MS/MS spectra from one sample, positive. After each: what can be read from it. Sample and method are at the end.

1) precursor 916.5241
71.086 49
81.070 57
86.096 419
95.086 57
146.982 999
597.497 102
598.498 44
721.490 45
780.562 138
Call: Small ions: 95.086 C7H11+, 86.096 C5H12N+, 81.070 C6H9+. Retention time: 451 s.

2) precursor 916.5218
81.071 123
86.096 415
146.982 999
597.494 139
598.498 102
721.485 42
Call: Small ions: 86.096 C5H12N+, 81.071 C6H9+. Retention time: 440 s.

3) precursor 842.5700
86.096 427 "C5H12N+"
146.982 555 "C2H5NaO4P+"
184.073 999
185.079 67
411.926 48
465.205 49 "C24H34O7P+"
708.616 45
Call: Ion formula probably C47H82NNaO8P+. Class: Glycerophospholipids. Retention time: 456 s.

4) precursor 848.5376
67.055 60 "C5H7+"
81.071 72 "C6H9+"
86.096 464 "C5H12N+"
95.085 77 "C7H11+"
146.982 999 "C2H5NaO4P+"
184.076 136 "C12H10NO+"
575.512 55
597.483 158
598.501 69
721.483 90
780.550 94
781.567 56
Call: Ion formula probably C45H80NNaO10P+. Another ion of the same compound would help confirm this. Retention time: 443 s.

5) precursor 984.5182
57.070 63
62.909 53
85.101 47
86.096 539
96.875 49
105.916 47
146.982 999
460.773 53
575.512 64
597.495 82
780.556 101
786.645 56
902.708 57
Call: Small ions: 86.096 C5H12N+, 57.070 C4H9+. Retention time: 441 s.

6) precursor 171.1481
72.045 551 "C3H6NO+ (C6H13N lost)"
83.085 134 "C6H11+ (C3H8N2O lost)"
86.097 45 "C5H12N+ (C4H7NO lost)"
89.071 902 "C3H9N2O+ (C6H10 lost)"
130.062 57
171.149 999 "precursor"
Call: Ion C9H19N2O+, likely [M+H]+ of C9H18N2O; structure open. Retention time: 439 s.
Possible structures for C9H18N2O [M+H]+ (probability): 3-Cyclohexyl-1,1-dimethylurea, CN(C)C(=O)NC1CCCCC1: 0.28; other: 0.72

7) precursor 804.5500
57.070 53 "C4H9+"
67.055 58 "C5H7+"
71.086 44 "C5H11+"
81.070 72 "C6H9+"
86.096 579 "C5H12N+"
95.085 76 "C7H11+"
146.982 999 "C2H5NaO4P+"
184.073 454
313.273 61 "C19H37O3+"
621.484 226
622.487 96
745.477 68 "C41H71NaO8P+ (C3H9N lost)"
Call: Ion C44H80NNaO8P+, likely [M+Na]+ of C44H80NO8P; structure open. Retention time: 449 s.

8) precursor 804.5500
57.070 47 "C4H9+"
67.054 77 "C5H7+"
71.073 51
71.086 43 "C5H11+"
81.070 85 "C6H9+"
86.096 677 "C5H12N+"
93.070 40 "C7H9+"
95.085 93 "C7H11+"
125.000 55
146.982 998 "C2H5NaO4P+"
184.073 999
621.484 254
622.487 130
745.476 73 "C41H71NaO8P+ (C3H9N lost)"
Call: Ion formula probably C44H80NNaO8P+. Class: Glycerophospholipids. Retention time: 428 s.

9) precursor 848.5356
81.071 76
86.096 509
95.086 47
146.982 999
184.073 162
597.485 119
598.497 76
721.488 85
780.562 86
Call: Small ions: 86.096 C5H12N+, 81.071 C6H9+. Retention time: 453 s.

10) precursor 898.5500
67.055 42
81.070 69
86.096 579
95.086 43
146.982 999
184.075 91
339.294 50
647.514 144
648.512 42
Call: Small ions: 86.096 C5H12N+, 81.070 C6H9+. Retention time: 452 s.

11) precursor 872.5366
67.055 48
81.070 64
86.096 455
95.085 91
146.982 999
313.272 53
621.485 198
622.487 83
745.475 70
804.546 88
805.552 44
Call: Small ions: 95.085 C7H11+, 86.096 C5H12N+, 81.070 C6H9+. Retention time: 435 s.

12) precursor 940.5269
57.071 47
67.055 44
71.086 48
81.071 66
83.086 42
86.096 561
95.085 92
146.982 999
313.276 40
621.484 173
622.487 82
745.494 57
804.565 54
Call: Small ions: 95.085 C7H11+, 86.096 C5H12N+, 81.071 C6H9+. Retention time: 439 s.

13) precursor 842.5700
86.097 356 "C5H12N+"
95.086 42 "C7H11+"
146.982 526 "C2H5NaO4P+"
169.064 43 "C12H9O+"
184.073 999
185.078 78
276.736 47
355.952 47
361.692 43
392.306 45
397.452 41
434.085 49
688.794 51
807.670 45
Call: Ion formula probably C47H82NNaO8P+. Class: Glycerophospholipids. Retention time: 445 s.

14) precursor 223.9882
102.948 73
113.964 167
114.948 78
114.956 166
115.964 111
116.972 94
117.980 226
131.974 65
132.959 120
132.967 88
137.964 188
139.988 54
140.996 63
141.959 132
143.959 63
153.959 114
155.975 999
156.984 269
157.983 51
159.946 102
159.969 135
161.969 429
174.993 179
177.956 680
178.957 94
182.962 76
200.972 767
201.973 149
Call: Likely inorganic or metal-containing ion. Retention time: 462 s.

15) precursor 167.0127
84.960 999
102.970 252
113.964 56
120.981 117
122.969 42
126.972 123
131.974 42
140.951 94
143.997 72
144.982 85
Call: Likely inorganic or metal-containing ion. Retention time: 465 s.

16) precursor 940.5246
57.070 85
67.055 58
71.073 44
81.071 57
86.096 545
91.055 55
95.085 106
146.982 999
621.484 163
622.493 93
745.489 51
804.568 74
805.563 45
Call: Small ions: 95.085 C7H11+, 91.055 C7H7+, 86.096 C5H12N+, 81.071 C6H9+, 67.055 C5H7+, 57.070 C4H9+. Retention time: 449 s.

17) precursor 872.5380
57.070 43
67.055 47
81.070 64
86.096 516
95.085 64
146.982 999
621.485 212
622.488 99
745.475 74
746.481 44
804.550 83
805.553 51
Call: Small ions: 95.085 C7H11+, 86.096 C5H12N+, 81.070 C6H9+. Retention time: 445 s.

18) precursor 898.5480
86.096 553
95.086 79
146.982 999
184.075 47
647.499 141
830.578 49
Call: Small ions: 95.086 C7H11+, 86.096 C5H12N+. Retention time: 430 s.

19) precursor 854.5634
67.055 50 "C5H7+"
71.074 40
81.070 44 "C6H9+"
86.096 689 "C5H12N+"
95.086 47 "C7H11+"
146.982 999 "C2H5NaO4P+"
184.074 202
671.501 232
672.519 117
Call: Ion C48H82NNaO8P+, likely [M+Na]+ of C48H82NO8P; structure open. Retention time: 432 s.

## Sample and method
Species: Homo sapiens
Instrument: Q Exactive
Preparation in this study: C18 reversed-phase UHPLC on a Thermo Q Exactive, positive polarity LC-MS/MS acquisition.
Material: blood plasma
Method: C18 RP-UHPLC, positive mode, Q Exactive
Dataset: ONR HumanStudy
